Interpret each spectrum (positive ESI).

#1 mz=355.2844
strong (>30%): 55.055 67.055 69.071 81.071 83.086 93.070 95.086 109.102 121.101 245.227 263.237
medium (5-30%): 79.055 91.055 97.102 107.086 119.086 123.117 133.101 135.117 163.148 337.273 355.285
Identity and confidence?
C21H39O4+; most likely C21H38O4 as [M+H]+. No structure assigned. Estimated probability 0.97. CE 27.5.
Peak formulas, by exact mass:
55.055 C4H7+
67.055 C5H7+
69.071 C5H9+
79.055 C6H7+
81.071 C6H9+
83.086 C6H11+
91.055 C7H7+
93.070 C7H9+
95.086 C7H11+
97.102 C7H13+
107.086 C8H11+
109.102 C8H13+
119.086 C9H11+
121.101 C9H13+
123.117 C9H15+
133.101 C10H13+
135.117 C10H15+
163.148 C12H19+ (C9H20O4 lost)
245.227 C18H29+ (C3H10O4 lost)
263.237 C18H31O+ (C3H8O3 lost)
355.285 precursor

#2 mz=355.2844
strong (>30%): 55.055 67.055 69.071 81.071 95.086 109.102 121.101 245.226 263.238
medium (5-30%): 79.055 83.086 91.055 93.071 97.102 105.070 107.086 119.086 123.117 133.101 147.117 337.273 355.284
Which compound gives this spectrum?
C21H39O4+; most likely C21H38O4 as [M+H]+. No structure assigned. Estimated probability 0.95. CE 27.5.
Peak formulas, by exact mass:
55.055 C4H7+
67.055 C5H7+
69.071 C5H9+
79.055 C6H7+
81.071 C6H9+
83.086 C6H11+
91.055 C7H7+
93.071 C7H9+
95.086 C7H11+
97.102 C7H13+
105.070 C8H9+
107.086 C8H11+
109.102 C8H13+
119.086 C9H11+
121.101 C9H13+
123.117 C9H15+
133.101 C10H13+
147.117 C11H15+
245.226 C18H29+ (C3H10O4 lost)
263.238 C18H31O+ (C3H8O3 lost)
355.284 precursor

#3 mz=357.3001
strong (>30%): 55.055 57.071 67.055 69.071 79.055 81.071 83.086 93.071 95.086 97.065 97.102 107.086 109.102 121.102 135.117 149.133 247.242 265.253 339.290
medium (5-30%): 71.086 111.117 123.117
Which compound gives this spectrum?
Tentatively the lipid MG 18:1 (C21H40O4, [M+H]+). Estimated probability 0.51. CE 27.5.
Peak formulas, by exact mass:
55.055 C4H7+
57.071 C4H9+
67.055 C5H7+
69.071 C5H9+
71.086 C5H11+
79.055 C6H7+
81.071 C6H9+
83.086 C6H11+
93.071 C7H9+
95.086 C7H11+
97.065 C6H9O+
97.102 C7H13+
107.086 C8H11+
109.102 C8H13+
111.117 C8H15+
121.102 C9H13+
123.117 C9H15+
135.117 C10H15+
149.133 C11H17+
247.242 C18H31+ (C3H10O4 lost)
265.253 C18H33O+ (C3H8O3 lost)
339.290 C21H39O3+ (H2O lost)

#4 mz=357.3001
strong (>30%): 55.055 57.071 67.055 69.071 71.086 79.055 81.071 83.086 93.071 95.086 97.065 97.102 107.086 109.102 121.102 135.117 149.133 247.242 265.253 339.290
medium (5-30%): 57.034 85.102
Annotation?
Tentatively the lipid MG 18:1 (C21H40O4, [M+H]+). Estimated probability 0.51. CE 27.5.
Peak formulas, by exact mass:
55.055 C4H7+
57.034 C3H5O+
57.071 C4H9+
67.055 C5H7+
69.071 C5H9+
71.086 C5H11+
79.055 C6H7+
81.071 C6H9+
83.086 C6H11+
85.102 C6H13+
93.071 C7H9+
95.086 C7H11+
97.065 C6H9O+
97.102 C7H13+
107.086 C8H11+
109.102 C8H13+
121.102 C9H13+
135.117 C10H15+
149.133 C11H17+
247.242 C18H31+ (C3H10O4 lost)
265.253 C18H33O+ (C3H8O3 lost)
339.290 C21H39O3+ (H2O lost)

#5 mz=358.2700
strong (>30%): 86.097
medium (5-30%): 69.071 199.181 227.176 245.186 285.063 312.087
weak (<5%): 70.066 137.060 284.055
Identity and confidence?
C18H36N3O4+; most likely C18H35N3O4 as [M+H]+. No structure assigned. Estimated probability 0.97. CE 27.5.
Chance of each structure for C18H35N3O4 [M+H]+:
Leu-leu-leu, CC(C)CC(N)C(=O)NC(CC(C)C)C(=O)NC(CC(C)C)C(=O)O 15%
Ile-Ile-Ile, CCC(C)C(N)C(=O)NC(C(=O)NC(C(=O)O)C(C)CC)C(C)CC 4%
not listed 81%
Peak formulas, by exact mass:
69.071 C5H9+
86.097 C5H12N+
199.181 C11H23N2O+ (C7H13NO3 lost)
227.176 C12H23N2O2+ (C6H13NO2 lost)
245.186 C12H25N2O3+ (C6H11NO lost)

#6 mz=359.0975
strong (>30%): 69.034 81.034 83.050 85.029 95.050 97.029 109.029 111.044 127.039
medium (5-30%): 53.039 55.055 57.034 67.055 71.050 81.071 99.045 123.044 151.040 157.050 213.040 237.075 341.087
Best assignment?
C15H19O10+; most likely C15H18O10 as [M+H]+. No structure assigned. Estimated probability 0.80. CE 27.5.
Peak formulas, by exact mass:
53.039 C4H5+
55.055 C4H7+
57.034 C3H5O+
67.055 C5H7+
69.034 C4H5O+
71.050 C4H7O+
81.034 C5H5O+
81.071 C6H9+
83.050 C5H7O+
85.029 C4H5O2+
95.050 C6H7O+
97.029 C5H5O2+
99.045 C5H7O2+
109.029 C6H5O2+
111.044 C6H7O2+
123.044 C7H7O2+
127.039 C6H7O3+
151.040 C8H7O3+
157.050 C7H9O4+
213.040 C9H9O6+ (C6H10O4 lost)
341.087 C15H17O9+ (H2O lost)

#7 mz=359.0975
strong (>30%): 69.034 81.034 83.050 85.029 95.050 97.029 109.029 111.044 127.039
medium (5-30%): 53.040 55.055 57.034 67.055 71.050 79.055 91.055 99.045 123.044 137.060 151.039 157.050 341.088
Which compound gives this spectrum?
C15H19O10+; most likely C15H18O10 as [M+H]+. No structure assigned. Estimated probability 0.80. CE 27.5.
Peak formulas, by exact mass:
53.040 C4H5+
55.055 C4H7+
57.034 C3H5O+
67.055 C5H7+
69.034 C4H5O+
71.050 C4H7O+
79.055 C6H7+
81.034 C5H5O+
83.050 C5H7O+
85.029 C4H5O2+
91.055 C7H7+
95.050 C6H7O+
97.029 C5H5O2+
99.045 C5H7O2+
109.029 C6H5O2+
111.044 C6H7O2+
123.044 C7H7O2+
127.039 C6H7O3+
137.060 C8H9O2+
151.039 C8H7O3+
157.050 C7H9O4+
341.088 C15H17O9+ (H2O lost)

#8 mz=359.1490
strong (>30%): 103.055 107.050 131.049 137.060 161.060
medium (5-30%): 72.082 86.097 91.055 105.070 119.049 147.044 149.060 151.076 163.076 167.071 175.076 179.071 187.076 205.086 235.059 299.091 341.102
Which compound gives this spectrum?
By mass alone: 151.076 C9H11O2+, 107.050 C7H7O+, 105.070 C8H9+, 103.055 C8H7+, 91.055 C7H7+. Commonly read as 91.055 (benzyl or tropylium), though other structures fit. Formula: undetermined. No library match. CE 27.5.

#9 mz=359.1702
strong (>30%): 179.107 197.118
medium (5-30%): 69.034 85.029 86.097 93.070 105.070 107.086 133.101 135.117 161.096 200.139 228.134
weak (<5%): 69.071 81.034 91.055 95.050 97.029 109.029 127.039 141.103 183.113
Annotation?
Neutral losses: C6H10O5 to 197.118, C6H12O6 to 179.107. By mass alone: 135.117 C10H15+, 133.101 C10H13+, 107.086 C8H11+, 105.070 C8H9+, 93.070 C7H9+, 86.097 C5H12N+, 85.029 C4H5O2+. Commonly read as 86.097 (leucine or isoleucine immonium), though other structures fit. Formula: undetermined. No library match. CE 27.5.

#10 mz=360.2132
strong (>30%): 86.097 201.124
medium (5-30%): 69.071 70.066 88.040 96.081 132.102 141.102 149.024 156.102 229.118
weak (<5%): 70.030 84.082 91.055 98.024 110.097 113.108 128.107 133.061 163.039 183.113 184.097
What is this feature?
[M+H]+ of C16H29N3O6; a weak lead is Asp-Leu-Ile, CCC(C)C(NC(=O)C(CC(C)C)NC(=O)C(N)CC(=O)O)C(=O)O or something close to it. Likely class: Polypeptides. Estimated probability 0.51. CE 27.5.
Chance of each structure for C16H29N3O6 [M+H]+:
Asp-Ile-Ile, CCC(C)C(NC(=O)C(NC(=O)C(N)CC(=O)O)C(C)CC)C(=O)O 11%
Asp-Leu-Ile, CCC(C)C(NC(=O)C(CC(C)C)NC(=O)C(N)CC(=O)O)C(=O)O 8%
Asp-Leu-Leu, CC(C)CC(NC(=O)C(CC(C)C)NC(=O)C(N)CC(=O)O)C(=O)O 7%
Asp-Ile-Leu, CCC(C)C(NC(=O)C(N)CC(=O)O)C(=O)NC(CC(C)C)C(=O)O 7%
not listed 67%
Peak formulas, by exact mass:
69.071 C5H9+
70.066 C4H8N+
86.097 C5H12N+
88.040 C3H6NO2+
96.081 C6H10N+
132.102 C6H14NO2+
141.102 C7H13N2O+
149.024 C8H5O3+
156.102 C8H14NO2+
163.039 C9H7O3+ (C7H23N3O3 lost)
183.113 C9H15N2O2+ (C7H15NO4 lost)
201.124 C9H17N2O3+ (C7H13NO3 lost)
229.118 C10H17N2O4+ (C6H13NO2 lost)

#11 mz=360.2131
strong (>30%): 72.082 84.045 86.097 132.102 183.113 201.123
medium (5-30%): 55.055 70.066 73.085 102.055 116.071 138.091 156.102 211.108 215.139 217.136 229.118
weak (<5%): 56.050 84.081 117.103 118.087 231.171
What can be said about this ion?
[M+H]+ of C16H29N3O6; a weak lead is Glu-Val-Leu, CC(C)CC(NC(=O)C(NC(=O)C(N)CCC(=O)O)C(C)C)C(=O)O or something close to it. Estimated probability 0.52. CE 27.5.
Chance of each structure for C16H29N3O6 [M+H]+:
Glu-Val-Ile, CCC(C)C(NC(=O)C(NC(=O)C(N)CCC(=O)O)C(C)C)C(=O)O 30%
Glu-Val-Leu, CC(C)CC(NC(=O)C(NC(=O)C(N)CCC(=O)O)C(C)C)C(=O)O 10%
not listed 60%
Peak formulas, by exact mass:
55.055 C4H7+
56.050 C3H6N+
70.066 C4H8N+
72.082 C4H10N+
84.045 C4H6NO+
84.081 C5H10N+
86.097 C5H12N+
102.055 C4H8NO2+
116.071 C5H10NO2+
118.087 C5H12NO2+
132.102 C6H14NO2+
138.091 C8H12NO+
156.102 C8H14NO2+
183.113 C9H15N2O2+ (C7H15NO4 lost)
201.123 C9H17N2O3+ (C7H13NO3 lost)
211.108 C10H15N2O3+ (C6H15NO3 lost)
215.139 C10H19N2O3+ (C6H11NO3 lost)
229.118 C10H17N2O4+ (C6H13NO2 lost)

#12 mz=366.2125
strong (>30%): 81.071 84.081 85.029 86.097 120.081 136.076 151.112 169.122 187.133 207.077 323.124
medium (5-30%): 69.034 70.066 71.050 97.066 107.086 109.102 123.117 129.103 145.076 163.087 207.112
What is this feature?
Ion formula C16H32NO8+; adduct and structure open. Estimated probability 0.93. CE 27.5.
Peak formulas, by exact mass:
69.034 C4H5O+
71.050 C4H7O+
81.071 C6H9+
85.029 C4H5O2+
97.066 C6H9O+
107.086 C8H11+
109.102 C8H13+
123.117 C9H15+
151.112 C10H15O+
169.122 C10H17O2+ (C6H15NO6 lost)
187.133 C10H19O3+ (C6H13NO5 lost)

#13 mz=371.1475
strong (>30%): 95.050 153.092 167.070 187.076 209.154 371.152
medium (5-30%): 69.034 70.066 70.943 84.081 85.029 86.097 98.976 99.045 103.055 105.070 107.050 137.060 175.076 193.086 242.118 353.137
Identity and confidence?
Neutral losses: H2O to 353.137. By mass alone: 153.092 C9H13O2+, 107.050 C7H7O+, 105.070 C8H9+, 103.055 C8H7+, 99.045 C5H7O2+, 95.050 C6H7O+, 86.097 C5H12N+, 85.029 C4H5O2+, 84.081 C5H10N+, 69.034 C4H5O+. Commonly read as 86.097 (leucine or isoleucine immonium), 84.081 (lysine or pipecolate immonium), though other structures fit. Formula: undetermined. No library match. CE 27.5.

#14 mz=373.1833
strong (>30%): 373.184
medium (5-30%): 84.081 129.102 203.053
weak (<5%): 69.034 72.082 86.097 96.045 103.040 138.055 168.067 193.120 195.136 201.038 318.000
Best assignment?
Neutral losses: C6H12O6 to 193.120. By mass alone: 138.055 C7H8NO2+, 129.102 C6H13N2O+, 103.040 C4H7O3+, 96.045 C5H6NO+, 86.097 C5H12N+, 84.081 C5H10N+, 69.034 C4H5O+. Commonly read as 84.081 (lysine or pipecolate immonium), though other structures fit. Formula: undetermined. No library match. CE 27.5.

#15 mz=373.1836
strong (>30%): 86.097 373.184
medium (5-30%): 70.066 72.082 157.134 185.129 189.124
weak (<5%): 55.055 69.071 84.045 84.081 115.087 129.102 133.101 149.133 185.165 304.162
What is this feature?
By mass alone: 157.134 C8H17N2O+, 86.097 C5H12N+, 84.081 C5H10N+. Commonly read as 86.097 (leucine or isoleucine immonium), though other structures fit. Formula candidates: C14H25N6O6+ (score 0.08, explains 68%). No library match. CE 27.5.

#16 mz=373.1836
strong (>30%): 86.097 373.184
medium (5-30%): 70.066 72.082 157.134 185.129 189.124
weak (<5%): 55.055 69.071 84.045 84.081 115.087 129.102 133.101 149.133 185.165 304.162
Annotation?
By mass alone: 157.134 C8H17N2O+, 86.097 C5H12N+, 84.081 C5H10N+. Commonly read as 86.097 (leucine or isoleucine immonium), though other structures fit. Formula candidates: C14H25N6O6+ (score 0.08, explains 68%). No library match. CE 27.5.

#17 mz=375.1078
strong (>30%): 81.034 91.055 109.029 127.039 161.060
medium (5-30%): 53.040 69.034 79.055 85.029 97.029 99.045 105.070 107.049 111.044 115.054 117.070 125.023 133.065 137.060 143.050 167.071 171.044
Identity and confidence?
Formula candidates: C19H19O8+ (score 0.88, explains 80%). If right, neutral C19H18O8, [M+H]+. Under C19H19O8+: peaks explained: 171.044 C11H7O2+, 167.071 C9H11O3+, 161.060 C10H9O2+, 143.050 C10H7O+, 137.060 C8H9O2+, 133.065 C9H9O+, 127.039 C6H7O3+, 125.023 C6H5O3+, 117.070 C9H9+, 115.054 C9H7+, 111.044 C6H7O2+, 109.029 C6H5O2+, 107.049 C7H7O+, 105.070 C8H9+, 99.045 C5H7O2+, 97.029 C5H5O2+, 91.055 C7H7+, 85.029 C4H5O2+, 81.034 C5H5O+, 79.055 C6H7+, 69.034 C4H5O+, 53.040 C4H5+. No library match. CE 27.5.

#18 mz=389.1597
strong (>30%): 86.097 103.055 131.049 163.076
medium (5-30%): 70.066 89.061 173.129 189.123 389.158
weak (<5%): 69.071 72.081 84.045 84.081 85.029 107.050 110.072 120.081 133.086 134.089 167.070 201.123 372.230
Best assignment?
By mass alone: 173.129 C8H17N2O2+, 103.055 C8H7+, 86.097 C5H12N+. Commonly read as 86.097 (leucine or isoleucine immonium), though other structures fit. Formula: undetermined. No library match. CE 27.5.

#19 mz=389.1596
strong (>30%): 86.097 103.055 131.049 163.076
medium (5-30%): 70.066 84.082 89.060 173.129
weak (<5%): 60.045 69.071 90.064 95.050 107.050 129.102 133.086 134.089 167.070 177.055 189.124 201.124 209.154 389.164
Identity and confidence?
By mass alone: 173.129 C8H17N2O2+, 103.055 C8H7+, 89.060 C4H9O2+, 86.097 C5H12N+. Commonly read as 86.097 (leucine or isoleucine immonium), though other structures fit. Formula: undetermined. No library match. CE 27.5.

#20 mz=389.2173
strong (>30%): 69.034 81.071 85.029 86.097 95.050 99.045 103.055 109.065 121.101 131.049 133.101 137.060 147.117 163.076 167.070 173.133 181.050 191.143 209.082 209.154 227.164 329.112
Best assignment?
Neutral losses: C6H10O5 to 227.164, C6H12O6 to 209.154. By mass alone: 173.133 C13H17+, 147.117 C11H15+, 133.101 C10H13+, 131.049 C9H7O+, 121.101 C9H13+, 109.065 C7H9O+, 103.055 C8H7+, 99.045 C5H7O2+, 95.050 C6H7O+, 86.097 C5H12N+, 85.029 C4H5O2+, 81.071 C6H9+. Commonly read as 86.097 (leucine or isoleucine immonium), though other structures fit. Formula: undetermined. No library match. CE 27.5.

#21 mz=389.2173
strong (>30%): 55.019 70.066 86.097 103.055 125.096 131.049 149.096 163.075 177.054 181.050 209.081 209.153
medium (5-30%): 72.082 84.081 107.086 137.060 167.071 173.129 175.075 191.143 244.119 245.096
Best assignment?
Neutral losses: C6H12O6 to 209.153. By mass alone: 173.129 C8H17N2O2+, 167.071 C9H11O3+, 149.096 C10H13O+, 125.096 C8H13O+, 107.086 C8H11+, 103.055 C8H7+, 86.097 C5H12N+, 84.081 C5H10N+. Commonly read as 86.097 (leucine or isoleucine immonium), 84.081 (lysine or pipecolate immonium), though other structures fit. Formula: undetermined. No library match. CE 27.5.

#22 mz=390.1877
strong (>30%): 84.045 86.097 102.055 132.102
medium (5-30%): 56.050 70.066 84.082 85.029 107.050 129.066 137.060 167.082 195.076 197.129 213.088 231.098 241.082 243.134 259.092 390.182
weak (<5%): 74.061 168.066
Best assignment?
[M+H]+ of C16H27N3O8; a weak lead is Glu-Glu-Leu, CC(C)CC(NC(=O)C(CCC(=O)O)NC(=O)C(N)CCC(=O)O)C(=O)O or something close to it. Likely class: Polypeptides. Estimated probability 0.52. CE 27.5.
Chance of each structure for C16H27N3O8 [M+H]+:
Glu-Glu-Leu, CC(C)CC(NC(=O)C(CCC(=O)O)NC(=O)C(N)CCC(=O)O)C(=O)O 34%
Glu-Glu-Ile, CCC(C)C(NC(=O)C(CCC(=O)O)NC(=O)C(N)CCC(=O)O)C(=O)O 10%
not listed 56%
Peak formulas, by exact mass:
56.050 C3H6N+
70.066 C4H8N+
84.045 C4H6NO+
84.082 C5H10N+
85.029 C4H5O2+
86.097 C5H12N+
102.055 C4H8NO2+
107.050 C7H7O+
129.066 C5H9N2O2+
132.102 C6H14NO2+
137.060 C8H9O2+
167.082 C8H11N2O2+
168.066 C8H10NO3+
195.076 C9H11N2O3+ (C7H17NO5 lost)
197.129 C10H17N2O2+ (C6H11NO6 lost)
213.088 C9H13N2O4+ (C7H15NO4 lost)
231.098 C9H15N2O5+ (C7H13NO3 lost)
241.082 C10H13N2O5+ (C6H15NO3 lost)
243.134 C11H19N2O4+ (C5H9NO4 lost)
259.092 C10H15N2O6+ (C6H13NO2 lost)

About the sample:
Source given for the study: Arundina graminifolia
Mass spectrometer: Q Exactive
Study: Reference metabolome of Arundina graminifolia, several tissues, redundant spectra removed
